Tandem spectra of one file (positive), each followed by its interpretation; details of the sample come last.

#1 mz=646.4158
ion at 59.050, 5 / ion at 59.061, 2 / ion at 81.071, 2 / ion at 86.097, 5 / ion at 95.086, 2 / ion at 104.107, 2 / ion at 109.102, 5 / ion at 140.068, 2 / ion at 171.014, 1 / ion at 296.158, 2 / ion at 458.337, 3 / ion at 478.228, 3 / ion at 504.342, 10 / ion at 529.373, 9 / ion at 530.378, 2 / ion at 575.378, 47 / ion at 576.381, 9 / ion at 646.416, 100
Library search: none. No confident formula. By mass alone: 109.102 C8H13+, 95.086 C7H11+. Retention time: 67.0 min.

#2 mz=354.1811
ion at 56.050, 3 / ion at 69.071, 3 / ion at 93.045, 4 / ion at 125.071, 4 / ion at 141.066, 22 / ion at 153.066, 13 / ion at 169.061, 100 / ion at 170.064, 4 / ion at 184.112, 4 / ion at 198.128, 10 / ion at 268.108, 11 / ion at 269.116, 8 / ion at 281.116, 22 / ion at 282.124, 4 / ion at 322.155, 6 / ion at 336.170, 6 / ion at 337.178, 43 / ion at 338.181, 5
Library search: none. No confident formula. By mass alone: 169.061 C7H9N2O3+, 153.066 C7H9N2O2+, 141.066 C6H9N2O2+. Retention time: 67.0 min.

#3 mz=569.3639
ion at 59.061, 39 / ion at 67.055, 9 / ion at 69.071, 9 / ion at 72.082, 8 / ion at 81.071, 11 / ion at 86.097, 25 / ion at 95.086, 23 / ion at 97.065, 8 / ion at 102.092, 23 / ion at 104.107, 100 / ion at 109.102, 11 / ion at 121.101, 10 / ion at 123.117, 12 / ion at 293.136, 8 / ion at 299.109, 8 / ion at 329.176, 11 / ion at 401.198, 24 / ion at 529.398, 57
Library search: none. No confident formula. By mass alone: 123.117 C9H15+, 121.101 C9H13+, 109.102 C8H13+, 104.107 C5H14NO+, 102.092 C5H12NO+, 97.065 C6H9O+, 95.086 C7H11+, 86.097 C5H12N+. Retention time: 67.1 min.

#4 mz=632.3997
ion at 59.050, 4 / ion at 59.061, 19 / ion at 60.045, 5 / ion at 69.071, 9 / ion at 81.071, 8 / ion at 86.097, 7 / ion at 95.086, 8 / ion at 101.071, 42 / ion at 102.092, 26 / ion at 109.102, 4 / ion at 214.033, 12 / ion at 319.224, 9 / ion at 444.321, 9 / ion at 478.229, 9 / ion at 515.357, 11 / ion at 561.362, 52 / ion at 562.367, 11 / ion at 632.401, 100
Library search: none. No confident formula. By mass alone: 109.102 C8H13+, 102.092 C5H12NO+, 101.071 C4H9N2O+, 95.086 C7H11+. Retention time: 67.1 min.

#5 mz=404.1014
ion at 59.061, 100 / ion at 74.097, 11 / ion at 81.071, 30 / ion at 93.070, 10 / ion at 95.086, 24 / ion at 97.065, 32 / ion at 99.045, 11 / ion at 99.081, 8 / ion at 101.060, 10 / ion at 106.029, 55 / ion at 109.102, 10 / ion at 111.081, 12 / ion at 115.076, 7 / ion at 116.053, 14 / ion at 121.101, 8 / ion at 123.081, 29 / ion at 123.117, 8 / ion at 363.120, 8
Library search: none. No confident formula. By mass alone: 123.117 C9H15+, 123.081 C8H11O+, 121.101 C9H13+, 111.081 C7H11O+, 109.102 C8H13+, 99.081 C6H11O+, 97.065 C6H9O+, 95.086 C7H11+, 93.070 C7H9+. Retention time: 67.1 min.

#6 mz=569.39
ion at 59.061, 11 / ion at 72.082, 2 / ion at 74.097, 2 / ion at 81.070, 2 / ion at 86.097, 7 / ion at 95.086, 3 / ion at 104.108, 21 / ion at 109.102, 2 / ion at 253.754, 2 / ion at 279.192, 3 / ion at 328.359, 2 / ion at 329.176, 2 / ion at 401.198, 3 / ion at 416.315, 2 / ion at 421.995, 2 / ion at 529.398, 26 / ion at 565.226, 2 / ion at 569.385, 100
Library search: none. No confident formula. By mass alone: 109.102 C8H13+, 104.108 C5H14NO+, 95.086 C7H11+, 86.097 C5H12N+, 81.070 C6H9+. Retention time: 67.1 min.

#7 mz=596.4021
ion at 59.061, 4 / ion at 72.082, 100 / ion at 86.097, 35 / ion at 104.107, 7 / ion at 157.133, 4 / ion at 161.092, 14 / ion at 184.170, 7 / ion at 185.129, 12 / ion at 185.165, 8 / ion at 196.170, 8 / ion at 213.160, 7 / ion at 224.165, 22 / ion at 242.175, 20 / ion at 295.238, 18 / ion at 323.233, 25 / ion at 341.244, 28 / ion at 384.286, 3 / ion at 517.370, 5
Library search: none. No confident formula. By mass alone: 161.092 C6H13N2O3+, 104.107 C5H14NO+. Retention time: 67.2 min.

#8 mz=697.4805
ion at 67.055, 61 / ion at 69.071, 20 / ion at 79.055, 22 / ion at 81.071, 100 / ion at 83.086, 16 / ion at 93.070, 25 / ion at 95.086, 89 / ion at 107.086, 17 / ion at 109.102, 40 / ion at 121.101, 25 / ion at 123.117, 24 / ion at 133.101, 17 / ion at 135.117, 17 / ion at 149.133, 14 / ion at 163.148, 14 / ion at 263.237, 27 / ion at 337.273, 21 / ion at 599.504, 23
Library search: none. No confident formula. By mass alone: 163.148 C12H19+, 149.133 C11H17+, 135.117 C10H15+, 133.101 C10H13+, 123.117 C9H15+, 121.101 C9H13+, 109.102 C8H13+, 107.086 C8H11+, 95.086 C7H11+, 93.070 C7H9+, 83.086 C6H11+. Retention time: 67.2 min.

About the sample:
Sample origin: Aspergillus terreus
MS platform: Q Exactive
Dataset: FAC-MS A terreus
Repository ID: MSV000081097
